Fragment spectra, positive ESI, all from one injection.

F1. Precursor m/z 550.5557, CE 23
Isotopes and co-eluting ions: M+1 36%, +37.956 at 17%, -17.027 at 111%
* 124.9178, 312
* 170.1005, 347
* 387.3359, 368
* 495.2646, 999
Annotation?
Tentative composition C36H72NO2+. This ion alone may not settle the call. Much of the strong signal is not assigned to this ion. It comes off at 637 s.

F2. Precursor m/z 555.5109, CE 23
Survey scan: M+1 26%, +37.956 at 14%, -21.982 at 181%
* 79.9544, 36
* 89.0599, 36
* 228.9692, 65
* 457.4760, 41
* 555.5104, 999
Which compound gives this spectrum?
Tentative composition C36H68NaO2+. This ion alone may not settle the call. It comes off at 638 s.

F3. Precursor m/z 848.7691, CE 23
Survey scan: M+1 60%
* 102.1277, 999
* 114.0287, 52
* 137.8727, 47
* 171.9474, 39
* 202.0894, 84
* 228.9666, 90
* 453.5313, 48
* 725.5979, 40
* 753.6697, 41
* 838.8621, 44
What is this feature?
Tentative composition C53H102NO6+. Confidence 0.68. It comes off at 639 s.

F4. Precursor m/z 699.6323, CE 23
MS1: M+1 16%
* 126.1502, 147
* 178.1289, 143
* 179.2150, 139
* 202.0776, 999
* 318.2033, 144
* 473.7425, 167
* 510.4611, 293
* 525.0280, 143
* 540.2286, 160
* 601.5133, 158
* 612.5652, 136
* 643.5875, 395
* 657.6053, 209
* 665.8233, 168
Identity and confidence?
Composition C42H84NO6+; not identified further. The selected precursor is its M+1 isotope peak. It comes off at 640 s.

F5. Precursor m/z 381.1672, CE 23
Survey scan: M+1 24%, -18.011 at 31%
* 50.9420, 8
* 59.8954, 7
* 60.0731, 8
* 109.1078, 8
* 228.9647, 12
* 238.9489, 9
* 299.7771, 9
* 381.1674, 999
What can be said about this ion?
Tentative composition C21H26NaO5+. This ion alone may not settle the call. It comes off at 641 s.

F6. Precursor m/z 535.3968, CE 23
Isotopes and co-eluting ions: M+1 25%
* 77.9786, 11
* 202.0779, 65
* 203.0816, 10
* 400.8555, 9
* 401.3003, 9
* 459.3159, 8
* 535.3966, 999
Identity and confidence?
Tentative composition C30H56NaO6+. This ion alone may not settle the call. It comes off at 641 s.

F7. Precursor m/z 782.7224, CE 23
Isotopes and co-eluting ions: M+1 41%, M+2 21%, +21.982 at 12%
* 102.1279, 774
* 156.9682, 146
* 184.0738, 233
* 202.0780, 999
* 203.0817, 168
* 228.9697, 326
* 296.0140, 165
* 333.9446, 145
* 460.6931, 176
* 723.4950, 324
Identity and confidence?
Composition C48H96NO6+; not identified further. A better scan would help confirm this. It comes off at 642 s.

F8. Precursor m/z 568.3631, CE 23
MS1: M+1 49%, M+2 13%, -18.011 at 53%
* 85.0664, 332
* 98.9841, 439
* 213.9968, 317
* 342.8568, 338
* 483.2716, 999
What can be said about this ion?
Tentative composition C34H50NO6+. It comes off at 642 s.

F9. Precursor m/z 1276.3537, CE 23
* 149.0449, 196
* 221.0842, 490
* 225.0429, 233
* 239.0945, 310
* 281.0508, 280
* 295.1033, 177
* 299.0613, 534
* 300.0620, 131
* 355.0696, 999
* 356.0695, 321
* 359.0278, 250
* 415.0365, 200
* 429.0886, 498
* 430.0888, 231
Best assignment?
Unassigned. It comes off at 643 s.

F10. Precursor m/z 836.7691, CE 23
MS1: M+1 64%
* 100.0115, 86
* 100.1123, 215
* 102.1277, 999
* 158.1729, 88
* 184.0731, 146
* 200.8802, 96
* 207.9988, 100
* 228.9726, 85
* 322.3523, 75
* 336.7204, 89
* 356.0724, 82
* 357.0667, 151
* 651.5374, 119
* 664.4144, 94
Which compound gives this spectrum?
Tentative composition C52H102NO6+. A better scan would help confirm this. Confidence 0.72. It comes off at 644 s.
Assigned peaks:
- 184.0731: C9H12O4+•
- 102.1277: C6H16N+
- 100.1123: C6H14N+

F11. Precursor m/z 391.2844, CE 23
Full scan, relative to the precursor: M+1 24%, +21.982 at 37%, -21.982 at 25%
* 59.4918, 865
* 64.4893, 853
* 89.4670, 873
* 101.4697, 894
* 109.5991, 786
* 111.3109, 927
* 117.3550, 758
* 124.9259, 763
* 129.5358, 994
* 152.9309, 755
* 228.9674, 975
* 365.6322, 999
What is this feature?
Composition C24H39O4+; not identified further. This ion alone may not settle the call. Much of the strong signal is not assigned to this ion. It comes off at 646 s.

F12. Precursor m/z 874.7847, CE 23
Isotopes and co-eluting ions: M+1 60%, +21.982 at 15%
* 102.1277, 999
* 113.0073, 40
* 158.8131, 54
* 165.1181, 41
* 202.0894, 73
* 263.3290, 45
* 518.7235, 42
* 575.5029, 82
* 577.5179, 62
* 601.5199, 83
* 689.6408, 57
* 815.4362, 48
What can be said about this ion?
Tentative composition C55H104NO6+. Likely class: Glycerolipids. A better scan would help confirm this. Confidence 0.84. It comes off at 647 s.
Assigned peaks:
- 601.5199: C39H69O4+
- 577.5179: C37H69O4+
- 575.5029: C37H67O4+

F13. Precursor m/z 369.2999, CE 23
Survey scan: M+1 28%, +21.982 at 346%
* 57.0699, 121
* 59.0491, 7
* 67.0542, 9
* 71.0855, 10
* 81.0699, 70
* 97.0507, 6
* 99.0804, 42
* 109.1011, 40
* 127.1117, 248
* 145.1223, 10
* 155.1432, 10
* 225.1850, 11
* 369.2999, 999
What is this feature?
Tentative composition C22H41O4+. It comes off at 651 s.
Assigned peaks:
- 369.2999: C22H41O4+ (precursor)
- 225.1850: C14H25O2+
- 127.1117: C8H15O+
- 109.1011: C8H13+
- 99.0804: C6H11O+
- 81.0699: C6H9+
- 71.0855: C5H11+
- 57.0699: C4H9+

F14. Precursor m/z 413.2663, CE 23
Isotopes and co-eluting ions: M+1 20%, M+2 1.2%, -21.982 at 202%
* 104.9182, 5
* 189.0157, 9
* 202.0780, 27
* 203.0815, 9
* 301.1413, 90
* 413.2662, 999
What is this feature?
Tentatively Dioctyl Phthalate, CCCCCCCCOC(=O)c1ccccc1C(=O)OCCCCCCCC or a related isomer (C24H38O4, [M+Na]+). Likely class: Benzene and substituted derivatives. Confidence 0.64. It comes off at 656 s.
Assigned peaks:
- 413.2662: C24H38NaO4+ (precursor)
- 301.1413: C16H22NaO4+
- 189.0157: C8H6NaO4+
Candidates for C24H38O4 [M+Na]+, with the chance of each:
- Dioctyl Phthalate, CCCCCCCCOC(=O)c1ccccc1C(=O)OCCCCCCCC (43%)
- Diisooctyl phthalate, CC(C)CCCCCOC(=O)c1ccccc1C(=O)OCCCCCC(C)C (17%)
- not listed (40%)

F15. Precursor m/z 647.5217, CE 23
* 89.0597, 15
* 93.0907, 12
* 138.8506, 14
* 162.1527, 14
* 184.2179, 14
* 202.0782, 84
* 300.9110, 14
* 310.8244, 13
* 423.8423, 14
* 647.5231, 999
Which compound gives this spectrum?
Composition C38H72NaO6+; not identified further. This ion alone may not settle the call. The spectrum may be mixed. It comes off at 657 s.

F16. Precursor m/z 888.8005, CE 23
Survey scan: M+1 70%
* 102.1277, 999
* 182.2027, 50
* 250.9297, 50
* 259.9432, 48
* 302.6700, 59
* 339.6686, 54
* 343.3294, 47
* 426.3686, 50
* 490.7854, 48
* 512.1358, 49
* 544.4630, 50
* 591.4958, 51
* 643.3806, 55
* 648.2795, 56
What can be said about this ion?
Tentative composition C56H106NO6+. Confidence 0.86. It comes off at 659 s.

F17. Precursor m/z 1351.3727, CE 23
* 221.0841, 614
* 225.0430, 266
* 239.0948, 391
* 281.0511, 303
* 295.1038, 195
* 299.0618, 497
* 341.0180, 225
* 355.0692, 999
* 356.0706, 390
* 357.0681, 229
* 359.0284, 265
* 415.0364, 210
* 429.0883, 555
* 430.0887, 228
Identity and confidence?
No annotation. It comes off at 660 s.

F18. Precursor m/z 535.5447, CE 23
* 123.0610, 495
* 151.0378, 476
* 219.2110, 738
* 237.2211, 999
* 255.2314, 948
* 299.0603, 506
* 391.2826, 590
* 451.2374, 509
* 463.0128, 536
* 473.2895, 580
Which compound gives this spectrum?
Tentative composition C36H71O2+. The spectrum may be mixed. It comes off at 666 s.

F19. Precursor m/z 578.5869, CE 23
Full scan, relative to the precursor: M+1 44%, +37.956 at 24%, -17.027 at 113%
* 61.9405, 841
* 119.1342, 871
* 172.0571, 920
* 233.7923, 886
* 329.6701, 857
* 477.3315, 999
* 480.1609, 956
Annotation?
Tentative composition C38H76NO2+. This ion alone may not settle the call. Much of the strong signal is not assigned to this ion. It comes off at 668 s.

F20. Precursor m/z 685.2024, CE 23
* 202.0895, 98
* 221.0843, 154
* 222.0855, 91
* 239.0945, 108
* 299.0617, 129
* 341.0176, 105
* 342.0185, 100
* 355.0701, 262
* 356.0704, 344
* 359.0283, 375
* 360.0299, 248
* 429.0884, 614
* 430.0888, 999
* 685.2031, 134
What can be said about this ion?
Reads as siloxane background ion. Confidence 0.95. The spectrum may be mixed. It comes off at 674 s.

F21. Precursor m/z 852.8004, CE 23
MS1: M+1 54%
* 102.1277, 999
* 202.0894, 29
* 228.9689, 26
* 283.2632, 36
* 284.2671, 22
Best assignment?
Tentative composition C53H106NO6+. Confidence 0.83. It comes off at 674 s.

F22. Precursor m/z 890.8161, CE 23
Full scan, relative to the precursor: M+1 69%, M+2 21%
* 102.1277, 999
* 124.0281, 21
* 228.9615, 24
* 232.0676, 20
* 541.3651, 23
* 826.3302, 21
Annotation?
Tentative composition C56H108NO6+. Confidence 0.74. It comes off at 674 s.

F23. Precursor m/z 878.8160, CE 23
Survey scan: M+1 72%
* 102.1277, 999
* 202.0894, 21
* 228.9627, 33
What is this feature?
Tentative composition C55H108NO6+. Likely class: Glycerolipids. Confidence 0.81. It comes off at 679 s.

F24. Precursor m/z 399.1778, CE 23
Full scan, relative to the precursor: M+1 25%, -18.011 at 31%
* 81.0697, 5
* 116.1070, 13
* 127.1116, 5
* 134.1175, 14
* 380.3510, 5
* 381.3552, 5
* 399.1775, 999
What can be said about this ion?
Tentative composition C21H28NaO6+. This ion alone may not settle the call. It comes off at 681 s.

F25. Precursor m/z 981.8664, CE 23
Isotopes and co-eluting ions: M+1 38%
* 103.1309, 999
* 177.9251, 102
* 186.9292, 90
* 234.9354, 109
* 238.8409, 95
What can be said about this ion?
Tentative composition C63H114NO6+. The selected precursor is its M+1 isotope peak. It comes off at 682 s.

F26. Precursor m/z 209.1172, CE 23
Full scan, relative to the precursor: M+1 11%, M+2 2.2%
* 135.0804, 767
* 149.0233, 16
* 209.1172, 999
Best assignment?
C12H17O3+; most likely C12H16O3 as [M+H]+. No structure assigned. Confidence 0.84. It comes off at 683 s.
Assigned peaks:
- 209.1172: C12H17O3+ (precursor)
- 135.0804: C9H11O+ loss of C3H6O2

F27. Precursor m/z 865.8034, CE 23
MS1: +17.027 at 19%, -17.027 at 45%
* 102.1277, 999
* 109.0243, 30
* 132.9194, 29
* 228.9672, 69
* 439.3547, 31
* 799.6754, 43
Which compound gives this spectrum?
Tentative composition C54H106NO6+. The selected precursor is its M+1 isotope peak. Confidence 0.88. It comes off at 684 s.

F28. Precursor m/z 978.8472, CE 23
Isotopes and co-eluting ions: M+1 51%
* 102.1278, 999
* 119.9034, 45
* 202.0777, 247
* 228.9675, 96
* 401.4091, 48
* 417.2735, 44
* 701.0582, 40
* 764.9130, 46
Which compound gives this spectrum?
Tentative composition C63H112NO6+. Confidence 0.58. It comes off at 688 s.
Assigned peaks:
- 202.0777: C16H10+•
- 102.1278: C6H16N+

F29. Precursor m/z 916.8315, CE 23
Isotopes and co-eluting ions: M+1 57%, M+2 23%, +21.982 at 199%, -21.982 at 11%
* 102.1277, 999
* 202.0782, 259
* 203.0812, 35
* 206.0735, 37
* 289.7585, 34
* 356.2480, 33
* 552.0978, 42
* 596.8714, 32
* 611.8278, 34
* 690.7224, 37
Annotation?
Tentative composition C58H110NO6+. Confidence 0.74. It comes off at 688 s.
Assigned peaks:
- 202.0782: C16H10+•

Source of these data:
Sample origin: Homo sapiens
Acquired on: Thermo Orbitrap Exploris 240
Study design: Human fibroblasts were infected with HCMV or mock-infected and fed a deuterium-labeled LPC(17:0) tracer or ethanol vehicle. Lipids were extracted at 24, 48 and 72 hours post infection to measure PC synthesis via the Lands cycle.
Treatment: HCMV infection (TB40/E-GFP)
Material: cultured fibroblast cells
Time: 48 hours post infection
Strain: HFF-hTERT fibroblasts
Sample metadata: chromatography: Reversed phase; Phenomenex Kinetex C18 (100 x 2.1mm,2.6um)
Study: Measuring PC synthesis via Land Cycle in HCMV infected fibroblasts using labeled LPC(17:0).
